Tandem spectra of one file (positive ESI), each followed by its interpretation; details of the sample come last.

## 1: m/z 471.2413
81.070 20 C6H9+
95.085 22 C7H11+
105.071 19 C8H9+
107.085 28 C8H11+
119.086 22 C9H11+
133.101 29 C10H13+
145.101 22 C11H13+
147.117 32 C11H15+
159.117 26 C12H15+
161.132 25 C12H17+
199.148 18 C15H19+
213.164 20 C16H21+
301.154 86
302.157 36
337.252 26
355.263 100
356.267 33
453.230 19 C24H37O6S+ loss of H2O
Interpretation: Tentative composition C24H39O7S+. Likely class: Steroids and steroid derivatives. Retention 3.7 min.

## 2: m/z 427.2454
81.070 2 C6H9+
95.085 3 C7H11+
107.086 2 C8H11+
109.101 1 C8H13+
133.101 1 C10H13+
145.101 2 C11H13+
147.117 1 C11H15+
157.102 1 C12H13+
159.119 2
354.251 3
355.263 8
356.266 4
372.261 2
373.273 5
374.277 2
393.279 2
411.289 5
427.246 100 C24H36NaO5+ precursor
Interpretation: C24H36NaO5+; most likely C24H36O5 as [M+Na]+. No structure assigned. Retention 3.8 min.

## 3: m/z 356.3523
55.055 1 C4H7+
58.066 1 C3H8N+
69.070 1 C5H9+
81.070 2 C6H9+
83.086 2 C6H11+
93.070 1 C7H9+
95.085 2 C7H11+
119.086 1 C9H11+
121.065 1
133.101 1 C10H13+
145.101 1
147.117 1 C11H15+
159.117 2
161.133 1 C12H17+
184.206 1 C12H26N+
200.201 4 C12H26NO+
202.217 4 C12H28NO+
356.352 100 C22H46NO2+ precursor
Interpretation: Tentative composition C22H46NO2+. Retention 3.7 min.

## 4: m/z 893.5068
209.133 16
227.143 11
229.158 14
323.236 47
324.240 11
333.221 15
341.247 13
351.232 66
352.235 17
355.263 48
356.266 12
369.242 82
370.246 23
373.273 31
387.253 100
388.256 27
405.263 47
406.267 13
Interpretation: No formula scored well. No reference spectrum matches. Retention 3.9 min.

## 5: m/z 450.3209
60.045 8
81.070 13 C6H9+
95.085 7 C7H11+
99.080 6 C6H11O+
105.070 7 C8H9+
107.086 9 C8H11+
109.103 7 C8H13+
119.086 6 C9H11+
121.103 7
133.101 8 C10H13+
145.101 8 C11H13+
159.117 8 C12H15+
199.149 9 C15H19+
213.164 12 C16H21+
355.263 100 C24H35O2+ loss of C2H9NO3
356.267 33
373.274 26 C24H37O3+ loss of C2H7NO2
374.278 8
Interpretation: Tentative composition C26H44NO5+. Retention 3.8 min.

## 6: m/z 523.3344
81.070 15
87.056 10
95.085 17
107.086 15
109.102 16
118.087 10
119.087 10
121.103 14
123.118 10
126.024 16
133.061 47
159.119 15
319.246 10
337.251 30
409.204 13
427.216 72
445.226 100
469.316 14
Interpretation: C28H47N2O7+; most likely C28H46N2O7 as [M+H]+. No structure assigned. Much of the strong signal is not assigned to this ion. Retention 3.7 min.

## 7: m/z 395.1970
120.081 5 C8H10N+
124.076 10 C7H10NO+
126.091 5 C7H12NO+
212.107 5 C14H14NO+
226.122 6 C15H16NO+
271.120 64
272.127 100 C16H18NO3+
273.130 7
395.197 24 C23H27N2O4+ precursor
Interpretation: Tentative composition C23H27N2O4+. Retention 3.9 min.

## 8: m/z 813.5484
209.137 21
229.159 16 C16H21O+
323.243 45 C16H35O6+
324.247 24
333.228 17 C17H33O6+
341.255 15
351.239 72 C17H35O7+
352.235 33
353.249 15 C24H33O2+
355.263 39 C24H35O2+
369.250 100 C17H37O8+
370.246 41
371.260 18 C24H35O3+
373.274 35 C24H37O3+
387.261 94
388.256 46
389.270 15 C24H37O4+
405.264 30 C24H37O5+
Interpretation: Tentative composition C48H77O10+. A better scan would help confirm this. Retention 3.9 min.
Chance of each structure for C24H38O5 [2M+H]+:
  23% 3-Dehydrocholic acid, CC(CCC(=O)O)C1CCC2C3C(O)CC4CC(=O)CCC4(C)C3CC(O)C12C
  4% 3alpha,12beta-Dihydroxy-11-oxo-5beta-cholan-24-oic Acid, CC(CCC(=O)O)C1CCC2C3CCC4CC(O)CCC4(C)C3C(=O)C(O)C12C
  4% CC(CCC(=O)O)C1CCC2C3C(O)C(=O)C4CC(O)CCC4(C)C3CCC12C
  69% not listed

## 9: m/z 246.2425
57.070 2 C4H9+
70.065 3
71.086 1 C5H11+
85.102 1 C6H13+
88.076 7
102.091 3
105.071 1
106.086 7
119.087 1
124.087 16
148.089 1
201.130 1
228.232 6 C14H30NO+ loss of H2O
229.125 1
229.238 1
246.242 100 C14H32NO2+ precursor
Interpretation: The ion is C14H32NO2+. Likely class: Fatty Acyls. Retention 3.8 min.

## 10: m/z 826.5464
209.132 7 C16H17+
227.143 4 C16H19O+
229.159 6 C16H21O+
243.138 5 C16H19O2+
305.225 13 C23H29+
323.236 36 C23H31O+
324.240 9
333.220 12 C24H29O+
341.247 7 C23H33O2+
351.232 67 C24H31O2+
352.235 19
369.242 73 C24H33O3+
370.246 20
387.253 100 C24H35O4+
388.256 26
405.263 96 C24H37O5+
406.267 26
Interpretation: C48H76NO10+; most likely C24H36O5 as [2M+NH4]+. No structure assigned. Likely class: Steroids and steroid derivatives. This ion alone may not settle the call. Retention 3.8 min.

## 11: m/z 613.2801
126.022 68 C2H8NO3S+
159.117 12 C12H15+
180.102 81 C10H14NO2+
181.105 30
199.148 11 C15H19+
206.052 18
208.065 14 C7H14NO4S+
209.133 22
224.059 10 C7H14NO5S+
227.143 19 C16H19O+
319.242 29
337.252 58
338.255 14
462.268 100
463.271 32
480.278 48
481.282 19
498.290 15 C23H48NO6S2+
Interpretation: Tentatively 3-Sulfocholyltaurine, CC(CCC(=O)NCCS(=O)(=O)O)C1CCC2C3C(O)CC4CC(OS(=O)(=O)O)CCC4(C)C3CC(O)C12C or a related isomer (C26H45NO10S2, [M+NH4]+). Likely class: Steroids and steroid derivatives. Retention 3.7 min.
Chance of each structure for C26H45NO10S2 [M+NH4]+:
  13% 3-Sulfocholyltaurine, CC(CCC(=O)NCCS(=O)(=O)O)C1CCC2C3C(O)CC4CC(OS(=O)(=O)O)CCC4(C)C3CC(O)C12C
  6% CC(CCC(=O)NCCS(=O)(=O)O)C1CCC2C3C(OS(=O)(=O)O)CC4CC(O)CCC4(C)C3CC(O)C12C
  4% CC(CCC(=O)NCCS(=O)(=O)O)C1CCC2C3C(OS(=O)(=O)O)C(O)C4CC(O)CCC4(C)C3CCC12C
  77% not listed

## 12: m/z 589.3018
299.138 36 C17H19N2O3+
301.154 10 C17H21N2O3+
333.183 21
343.165 9 C19H23N2O4+
346.191 40 C22H24N3O+
347.194 12
348.207 43 C22H26N3O+
349.210 12
392.197 15 C23H26N3O3+
405.204 9
406.212 29 C24H28N3O3+
407.215 7
421.236 18
447.215 7 C28H31O5+
464.218 100 C26H30N3O5+
465.224 78 C28H33O6+
466.232 51 C26H32N3O5+
589.302 33 C33H41N4O6+ precursor
Interpretation: C33H41N4O6+; most likely C33H40N4O6 as [M+H]+. No structure assigned. Likely class: Tetrapyrroles and derivatives. Retention 3.8 min.
Chance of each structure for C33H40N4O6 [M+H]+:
  13% CC=C1C(=CC2=NC(=Cc3[nH]c(CC4NC(=O)C(CC)=C4C)c(C)c3CCC(=O)O)C(CCC(=O)O)=C2C)NC(=O)C1C (in silico)
  87% not listed

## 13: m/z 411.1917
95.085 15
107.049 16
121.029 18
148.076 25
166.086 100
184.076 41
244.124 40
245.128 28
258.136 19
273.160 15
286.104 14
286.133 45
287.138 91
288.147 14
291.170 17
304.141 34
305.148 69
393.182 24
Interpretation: Neutral losses: H2O to 393.182. Candidate ion formulas, none certain: C23H27N2O5+, score 0.72. Top candidate: [M+H]+ of C23H26N2O5. Under C23H27N2O5+: assigned ions: 393.182 C23H25N2O4+, 305.148 C16H21N2O4+, 291.170 C16H23N2O3+, 287.138 C16H19N2O3+, 273.160 C16H21N2O2+, 245.128 C14H17N2O2+, 184.076 C12H10NO+, 166.086 C9H12NO2+, 148.076 C9H10NO+, 121.029 C7H5O2+, 107.049 C7H7O+, 95.085 C7H11+. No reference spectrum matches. Retention 3.7 min.

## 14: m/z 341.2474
81.070 9 C6H9+
93.070 9 C7H9+
95.086 12 C7H11+
107.086 16 C8H11+
119.086 9 C9H11+
121.101 9 C9H13+
145.101 9 C11H13+
147.117 16 C11H15+
149.133 20 C11H17+
171.117 11 C13H15+
175.148 19 C13H19+
199.148 19 C15H19+
213.164 57 C16H21+
214.168 12
295.205 13 C21H27O+ loss of C2H6O
323.236 100 C23H31O+ loss of H2O
324.240 31
341.247 84 C23H33O2+ precursor
Interpretation: Tentative composition C23H33O2+. Likely class: Steroids and steroid derivatives. Retention 3.9 min.

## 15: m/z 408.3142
81.070 6 C6H9+
95.085 6 C7H11+
105.070 5 C8H9+
107.085 6 C8H11+
119.086 5 C9H11+
145.101 7 C11H13+
147.117 5 C11H15+
159.117 9 C12H15+
199.148 6 C15H19+
213.164 10 C16H21+
337.252 6 C24H33O+ loss of H9NO3
353.246 6
354.250 7
355.263 100 C24H35O2+ loss of 2 H2O + NH3
356.266 30
372.261 5
373.273 29 C24H37O3+ loss of H2O + NH3
374.277 8
Interpretation: Tentatively 7alpha-hydroxy-3-oxo-5beta-cholan-24-oate, CC(CCC(=O)O)C1CCC2C3C(O)CC4CC(=O)CCC4(C)C3CCC12C or a related isomer (C24H38O4, [M+NH4]+). Likely class: Steroids and steroid derivatives. Retention 3.8 min.
Chance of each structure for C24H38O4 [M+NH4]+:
  30% Apocholic acid, CC(CCC(=O)O)C1CCC2=C3CCC4CC(O)CCC4(C)C3CC(O)C21C
  12% 7alpha-hydroxy-3-oxo-5beta-cholan-24-oate, CC(CCC(=O)O)C1CCC2C3C(O)CC4CC(=O)CCC4(C)C3CCC12C
  58% not listed

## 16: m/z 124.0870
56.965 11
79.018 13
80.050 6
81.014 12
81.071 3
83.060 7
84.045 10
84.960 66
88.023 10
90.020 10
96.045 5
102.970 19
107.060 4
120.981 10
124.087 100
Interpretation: Tentative composition C6H10N3+. Retention 3.7 min.

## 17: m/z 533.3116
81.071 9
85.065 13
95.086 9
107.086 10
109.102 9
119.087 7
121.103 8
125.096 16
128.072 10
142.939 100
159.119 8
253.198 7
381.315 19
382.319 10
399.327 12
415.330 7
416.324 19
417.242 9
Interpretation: Fragments with one fitting formula: 121.103 C9H13+, 109.102 C8H13+, 107.086 C8H11+, 95.086 C7H11+, 81.071 C6H9+. No formula scored well. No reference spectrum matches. Retention 3.8 min.

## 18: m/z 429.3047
81.070 43 C6H9+
93.071 33 C7H9+
95.085 75 C7H11+
107.086 48 C8H11+
109.101 36 C8H13+
119.086 38 C9H11+
121.103 42
123.081 46 C8H11O+
133.101 58 C10H13+
145.101 42 C11H13+
147.117 39 C11H15+
159.119 51
161.132 43 C12H17+
229.158 34 C16H21O+
393.279 50
411.290 94
412.293 37
429.308 100 C21H41N4O5+ precursor
Interpretation: Tentative composition C21H41N4O5+. The call may need more than this one scan. Retention 3.7 min.

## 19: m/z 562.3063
70.066 7
81.070 9 C6H9+
86.096 13
95.086 10 C7H11+
107.087 8 C8H11+
126.022 12
133.101 10 C10H13+
135.119 7
147.117 9 C11H15+
159.119 10 C9H19S+
161.133 9 C12H17+
229.159 13 C16H21O+
243.174 8 C17H23O+
393.278 11
411.289 39
412.294 15
429.300 100 C24H45O4S+
430.304 33
Interpretation: C27H48NO9S+; most likely C27H44O9S as [M+NH4]+. No structure assigned. Likely class: Steroids and steroid derivatives. Retention 3.8 min.

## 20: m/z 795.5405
209.133 12 C16H17+
213.164 10 C16H21+
305.226 20 C23H29+
323.236 49 C23H31O+
324.240 12
333.221 15 C24H29O+
351.232 84 C24H31O2+
352.235 22
355.263 75 C24H35O2+
356.267 20
369.242 90 C24H33O3+
370.246 24
373.274 34 C24H37O3+
374.277 11
387.253 100 C24H35O4+
388.257 29
405.264 36 C24H37O5+
406.267 10
Interpretation: Tentative composition C48H75O9+. This ion alone may not settle the call. Retention 3.8 min.

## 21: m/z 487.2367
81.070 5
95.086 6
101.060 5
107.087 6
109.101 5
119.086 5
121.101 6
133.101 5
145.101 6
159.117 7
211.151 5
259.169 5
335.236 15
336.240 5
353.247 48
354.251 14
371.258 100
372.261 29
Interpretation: The ion is C24H39O8S+. A better scan would help confirm this. Much of the strong signal is not assigned to this ion. Retention 3.7 min.

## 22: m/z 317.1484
81.070 18 C6H9+
95.087 18 C7H11+
107.049 61 C7H7O+
107.087 19 C8H11+
109.101 16 C8H13+
133.065 88 C9H9O+
133.101 19 C10H13+
229.133 100 C14H17N2O+ loss of C3H4O3
230.137 24
255.153 16
257.128 43 C15H17N2O2+ loss of C2H4O2
263.106 17
271.143 52 C16H19N2O2+ loss of CH2O2
271.205 18
281.117 30
289.154 64 C16H21N2O3+ loss of CO
299.138 48 C17H19N2O3+ loss of H2O
299.241 42
Interpretation: C17H21N2O4+; most likely C17H20N2O4 as [M+H]+. No structure assigned. Retention 3.8 min.

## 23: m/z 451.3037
81.070 27 C6H9+
107.085 32 C8H11+
109.101 24 C8H13+
110.071 28
119.086 23 C9H11+
121.101 24 C9H13+
145.101 23 C11H13+
147.117 22 C11H15+
159.117 22 C12H15+
199.148 37 C15H19+
213.164 31 C16H21+
351.268 23 C25H35O+
355.263 100 C24H35O2+ loss of C2H8O4
356.266 44
379.263 49 C26H35O2+ loss of H8O4
397.273 78 C26H37O3+ loss of 3 H2O
398.276 25
415.284 28 C26H39O4+ loss of 2 H2O
Interpretation: Tentative composition C26H43O6+. Retention 3.8 min.

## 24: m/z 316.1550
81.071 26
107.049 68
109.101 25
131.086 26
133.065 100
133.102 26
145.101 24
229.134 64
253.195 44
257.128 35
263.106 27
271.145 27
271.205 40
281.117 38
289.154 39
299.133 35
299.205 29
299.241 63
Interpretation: Tentatively Enterolactone, O=C1OCC(Cc2cccc(O)c2)C1Cc1cccc(O)c1 (C18H18O4, [M+NH4]+). Retention 3.8 min.

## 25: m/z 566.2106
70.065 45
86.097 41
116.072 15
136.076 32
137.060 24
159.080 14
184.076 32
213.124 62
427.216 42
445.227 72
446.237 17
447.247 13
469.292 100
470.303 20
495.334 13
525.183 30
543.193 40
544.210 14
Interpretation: Fragments with one fitting formula: 86.097 C5H12N+, 70.065 C4H8N+. No formula scored well. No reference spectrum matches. Retention 3.7 min.

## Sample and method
Species: Mus musculus
Mass spectrometer: Q-Exactive
Preparation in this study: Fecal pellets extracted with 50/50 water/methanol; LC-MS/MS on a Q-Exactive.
Genotype: LDLR knockout
Extract: 50/50 water/methanol
Material: feces
Cage: 4
Time: collection 17
Dose: 8 weeks
Latitude and longitude as deposited: 32.84 N, 117.26 W
Medium: high-fat diet
Treatment: room air control
Setting: On counter
Dataset: Mouse Fecal Metabolites
